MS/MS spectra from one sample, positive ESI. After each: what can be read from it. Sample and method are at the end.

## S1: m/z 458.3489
# +++ (> 20 %)
85.101 [C6H13+] 89.060 121.065 [C8H9O+] 133.086 165.091 [C10H13O2+] 209.118 [C12H17O3+] 247.206 [C17H27O+] 291.232 315.180 [C16H27O6+ (loss of C9H21N)] 441.322 [C25H45O6+ (loss of NH3)]
-> Tentatively CCCCCCCCCc1ccc(OCCOCCOCCOCCOCCO)cc1 or a related isomer (C25H44O6, [M+NH4]+). Class: Benzene and substituted derivatives. Observed at 5.4 min.
Structure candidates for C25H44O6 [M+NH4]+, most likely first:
CCCCCCC(C)(C)c1ccc(OCCOCCOCCOCCOCCO)cc1: 28%
CCCCCCCCCc1ccc(OCCOCCOCCOCCOCCO)cc1: 14%
other: 58%

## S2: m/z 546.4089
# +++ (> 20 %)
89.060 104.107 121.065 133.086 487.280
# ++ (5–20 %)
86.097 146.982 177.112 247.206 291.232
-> Small ions: 133.086 C6H13O3+, 121.065 C8H9O+, 104.107 C5H14NO+, 89.060 C4H9O2+, 86.097 C5H12N+. Observed at 5.4 min.

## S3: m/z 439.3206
# +++ (> 20 %)
81.070 [C6H9+] 95.086 [C7H11+] 137.132 [C10H17+] 275.164 [C17H23O3+ (loss of C12H20)] 301.179 [C19H25O3+ (loss of C10H18)] 439.320 [C29H43O3+ (precursor)]
# ++ (5–20 %)
109.101 [C8H13+] 273.149 [C17H21O3+ (loss of C12H22)] 355.227 [C23H31O3+ (loss of C6H12)] 421.309
-> Tentative composition C29H43O3+. This scan alone may not settle the call. Observed at 5.5 min.

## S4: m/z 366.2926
# +++ (> 20 %)
91.054 [C7H7+] 274.229 [C16H33ClN+ (loss of C7H8)] 366.293 [C23H41ClN+ (precursor)]
# ++ (5–20 %)
238.253 [C16H32N+ (loss of C7H9Cl)] 240.269 [C16H34N+ (loss of C7H7Cl)]
# + (≤ 5 %)
92.026 [C3H7ClN+] 125.015 [C7H6Cl+] 330.315 [C23H40N+ (loss of HCl)]
-> Ion C23H41ClN+, likely [M]+ of C23H41ClN; structure open. Class: Benzene and substituted derivatives. Observed at 5.5 min.
Structure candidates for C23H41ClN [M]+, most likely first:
CCCCCCCCCCCCCC(Cl)[N+](C)(C)Cc1ccccc1 (in silico): 11%
CCCCCCCCCCCCC(Cl)C[N+](C)(C)Cc1ccccc1 (in silico): 4%
other: 85%

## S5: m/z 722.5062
# +++ (> 20 %)
85.101 [C6H13+] 87.044 [C4H7O2+] 89.060 [C4H9O2+] 133.086 [C6H13O3+] 247.206 [C17H27O+] 291.232 [C19H31O2+]
# ++ (5–20 %)
121.065 [C8H9O+] 147.080 [C10H11O+] 177.113 [C8H17O4+] 184.073 [C9H12O4+•]
-> Tentatively CCCCCCCCCc1ccc(OCCOCCOCCOCCOCCOCCOCCOCCOCCOCCOCCO)cc1 or a related isomer (C37H68O12, [M+NH4]+). Observed at 5.3 min.
Structure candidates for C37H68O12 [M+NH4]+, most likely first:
CCCCCCCCCc1ccc(OCCOCCOCCOCCOCCOCCOCCOCCOCCOCCOCCO)cc1: 37%
CCCCCCC(C)(C)c1ccc(OCCOCCOCCOCCOCCOCCOCCOCCOCCOCCOCCO)cc1: 11%
CCC(C)CCC(CC)c1ccc(OCCOCCOCCOCCOCCOCCOCCOCCOCCOCCOCCO)cc1: 6%
other: 46%

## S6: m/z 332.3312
# +++ (> 20 %)
91.054 [C7H7+] 240.269 [C16H34N+ (loss of C7H8)] 332.331 [C23H42N+ (precursor)]
-> [M]+ of C23H42N; probably Benzyl-dimethyl-tetradecylammonium, CCCCCCCCCCCCCC[N+](C)(C)Cc1ccccc1 or a near isomer. Observed at 5.5 min.
Structure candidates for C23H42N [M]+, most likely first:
Benzyl-dimethyl-tetradecylammonium, CCCCCCCCCCCCCC[N+](C)(C)Cc1ccccc1: 86%
other: 14%

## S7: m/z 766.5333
# +++ (> 20 %)
87.044 [C4H7O2+] 89.060 [C4H9O2+] 133.086 [C6H13O3+] 247.206 [C17H27O+] 291.231 [C19H31O2+]
# ++ (5–20 %)
85.101 [C6H13+] 121.065 [C8H9O+] 131.071 [C6H11O3+] 147.081 [C10H11O+] 177.112 [C8H17O4+]
-> Tentatively CCCCCCCCCc1ccc(OCCOCCOCCOCCOCCOCCOCCOCCOCCOCCOCCOCCO)cc1 or a related isomer (C39H72O13, [M+NH4]+). Observed at 5.3 min.
Structure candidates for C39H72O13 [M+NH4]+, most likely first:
CCCCCCCCCc1ccc(OCCOCCOCCOCCOCCOCCOCCOCCOCCOCCOCCOCCO)cc1: 33%
CCCCCCC(C)(C)c1ccc(OCCOCCOCCOCCOCCOCCOCCOCCOCCOCCOCCOCCO)cc1: 4%
other: 63%

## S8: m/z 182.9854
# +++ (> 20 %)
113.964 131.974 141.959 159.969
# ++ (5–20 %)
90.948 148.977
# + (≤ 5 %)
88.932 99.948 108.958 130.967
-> Likely inorganic or metal-containing ion. Observed at 5.2 min.

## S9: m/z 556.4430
# +++ (> 20 %)
89.060 [C4H9O2+] 133.086 [C6H13O3+]
# ++ (5–20 %)
85.101 [C6H13+] 111.117 [C8H15+] 117.091 [C6H13O2+] 177.112 [C8H17O4+] 257.247 [C16H33O2+] 371.228 [C16H35O9+ (loss of C12H27N)] 539.414 [C28H59O9+ (loss of NH3)]
# + (≤ 5 %)
301.273
-> Tentatively Octaethylene glycol monododecyl ether, CCCCCCCCCCCCOCCOCCOCCOCCOCCOCCOCCOCCO or a related isomer (C28H58O9, [M+NH4]+). Observed at 5.4 min.
Structure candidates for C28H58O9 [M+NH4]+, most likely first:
Octaethylene glycol monododecyl ether, CCCCCCCCCCCCOCCOCCOCCOCCOCCOCCOCCOCCO: 58%
other: 42%

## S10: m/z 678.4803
# +++ (> 20 %)
85.101 [C6H13+] 87.044 [C4H7O2+] 89.060 [C4H9O2+] 133.086 [C6H13O3+] 247.206 [C17H27O+] 291.232 [C19H31O2+]
# ++ (5–20 %)
121.065 [C8H9O+] 147.081 [C10H11O+] 165.091 [C10H13O2+] 177.112 [C8H17O4+]
-> Tentatively CCCCCCCCCc1ccc(OCCOCCOCCOCCOCCOCCOCCOCCOCCOCCO)cc1 or a related isomer (C35H64O11, [M+NH4]+). Observed at 5.3 min.
Structure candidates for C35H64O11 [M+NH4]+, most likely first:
CCCCCCCCCc1ccc(OCCOCCOCCOCCOCCOCCOCCOCCOCCOCCO)cc1: 18%
CCCCCCC(C)(C)c1ccc(OCCOCCOCCOCCOCCOCCOCCOCCOCCOCCO)cc1: 14%
CC(C)CC(C)CC(C)c1ccc(OCCOCCOCCOCCOCCOCCOCCOCCOCCOCCO)cc1: 6%
other: 62%

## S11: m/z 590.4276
# +++ (> 20 %)
85.101 [C6H13+] 89.060 121.065 [C8H9O+] 133.086 177.112 247.206 [C17H27O+] 291.232 [C19H31O2+]
# ++ (5–20 %)
87.044 [C4H7O2+] 165.091 [C10H13O2+] 573.397
-> Tentatively CCCCCCCCCc1ccc(OCCOCCOCCOCCOCCOCCOCCOCCO)cc1 or a related isomer (C31H56O9, [M+NH4]+). Class: Phenol ethers. Observed at 5.4 min.
Structure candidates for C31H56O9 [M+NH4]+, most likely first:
CCCCCCCCCc1ccc(OCCOCCOCCOCCOCCOCCOCCOCCO)cc1: 30%
CCCCCCC(C)(C)c1ccc(OCCOCCOCCOCCOCCOCCOCCOCCO)cc1: 20%
other: 50%

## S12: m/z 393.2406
# +++ (> 20 %)
98.984 [H4O4P+] 155.010 [C3H8O5P+]
# ++ (5–20 %)
81.070 [C6H9+] 83.086 [C6H11+] 85.101 [C6H13+] 95.086 [C7H11+] 97.101 [C7H13+] 109.101 [C8H13+] 123.117 [C9H15+] 239.237 [C16H31O+ (loss of C3H7O5P)]
-> Composition C19H38O6P+; not identified further. Observed at 5.3 min.

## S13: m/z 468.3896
# +++ (> 20 %)
89.060 133.086 339.290 [C21H39O3+ (loss of C3H15NO4)]
# ++ (5–20 %)
95.085 [C7H11+] 109.101 [C8H13+] 169.026 177.112 283.175 [C12H27O7+ (loss of C12H27N)]
# + (≤ 5 %)
113.000 121.101 [C9H13+]
-> Tentatively Hexaethylene glycol monododecyl ether, CCCCCCCCCCCCOCCOCCOCCOCCOCCOCCO or a related isomer (C24H50O7, [M+NH4]+). This scan alone may not settle the call. Observed at 5.4 min.
Structure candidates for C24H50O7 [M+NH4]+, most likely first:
Hexaethylene glycol monododecyl ether, CCCCCCCCCCCCOCCOCCOCCOCCOCCOCCO: 61%
other: 39%

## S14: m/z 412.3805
# +++ (> 20 %)
255.232 [C16H31O2+ (loss of C9H19NO)] 312.289 [C19H38NO2+ (loss of C6H12O)] 412.378 [C25H50NO3+ (precursor)]
# ++ (5–20 %)
85.065 [C5H9O+] 91.054 [C7H7+] 102.091 [C5H12NO+] 272.259 [C16H34NO2+ (loss of C9H16O)]
# + (≤ 5 %)
84.081 [C5H10N+] 155.010 359.294
-> Ion C25H50NO3+, likely [M+H]+ of C25H49NO3; structure open. Observed at 5.3 min.
Structure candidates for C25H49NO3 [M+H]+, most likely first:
CCCCCCCCCCCCCC(=O)OCCN1C(C)(C)CC(O)CC1(C)C (in silico): 18%
other: 82%

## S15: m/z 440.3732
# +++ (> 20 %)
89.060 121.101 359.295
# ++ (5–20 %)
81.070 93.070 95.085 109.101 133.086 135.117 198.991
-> Small ions: 135.117 C10H15+, 133.086 C6H13O3+, 121.101 C9H13+, 109.101 C8H13+, 95.085 C7H11+, 93.070 C7H9+, 89.060 C4H9O2+, 81.070 C6H9+. Observed at 5.2 min.

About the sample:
Sample origin: Cucumis melo
Mass spectrometer: Q Exactive
Preparation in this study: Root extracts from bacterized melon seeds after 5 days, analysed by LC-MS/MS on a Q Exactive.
Sample: treatment: uninoculated control; setting: root position: extremo; material: seed root; time: 5 days
Title: Bacterized roots 3
Repository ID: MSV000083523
